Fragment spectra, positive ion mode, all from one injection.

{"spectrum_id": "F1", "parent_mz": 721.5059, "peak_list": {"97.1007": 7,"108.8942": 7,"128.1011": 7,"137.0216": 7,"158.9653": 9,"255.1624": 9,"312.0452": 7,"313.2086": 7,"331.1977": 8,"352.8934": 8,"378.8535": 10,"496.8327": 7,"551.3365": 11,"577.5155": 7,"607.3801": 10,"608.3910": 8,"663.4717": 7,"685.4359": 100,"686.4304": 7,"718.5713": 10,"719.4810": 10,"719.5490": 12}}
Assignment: Low-mass fragments fit 97.1007 C7H13+. Retention 13.0 min.

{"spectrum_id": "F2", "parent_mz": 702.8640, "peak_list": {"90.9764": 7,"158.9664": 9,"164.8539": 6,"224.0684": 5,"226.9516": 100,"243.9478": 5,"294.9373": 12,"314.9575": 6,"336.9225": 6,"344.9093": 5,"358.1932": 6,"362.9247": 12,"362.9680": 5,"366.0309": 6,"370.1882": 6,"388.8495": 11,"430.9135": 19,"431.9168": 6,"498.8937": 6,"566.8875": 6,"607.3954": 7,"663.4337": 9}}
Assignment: Likely salt cluster ion: C10H6O16F6Na9+. This scan alone may not settle the call. Retention 13.2 min.

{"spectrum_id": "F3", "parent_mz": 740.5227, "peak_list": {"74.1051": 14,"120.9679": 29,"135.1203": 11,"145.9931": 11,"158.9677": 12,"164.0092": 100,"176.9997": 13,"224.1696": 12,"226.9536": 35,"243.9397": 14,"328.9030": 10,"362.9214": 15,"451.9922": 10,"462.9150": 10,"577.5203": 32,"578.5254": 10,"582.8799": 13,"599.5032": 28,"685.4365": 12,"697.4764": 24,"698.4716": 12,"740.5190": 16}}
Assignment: Probably PE 36:4, C41H74NO8P, as [M+H]+. Retention 13.2 min.
Peak assignments: 740.5190: C41H75NO8P+ precursor | 698.4716: C38H69NO8P+ loss of C3H6 | 697.4764: C39H70O8P+ loss of C2H5N | 599.5032: C39H67O4+ loss of C2H8NO4P | 164.0092: C4H7NO4P+ | 158.9677: CH4O7P+ | 120.9679: C2H2O4P+

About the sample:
Organism: Pseudomonas aeruginosa
Mass spectrometer: maXis
Study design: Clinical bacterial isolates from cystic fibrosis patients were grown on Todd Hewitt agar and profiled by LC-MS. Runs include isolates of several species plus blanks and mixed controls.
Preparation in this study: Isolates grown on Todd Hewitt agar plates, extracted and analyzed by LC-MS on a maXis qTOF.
Medium: Todd Hewitt agar
Material: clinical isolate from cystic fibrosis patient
Study: CF Strains Todd Hewitt Agar
Tags: Cystic fibrosis, bacterial isolates
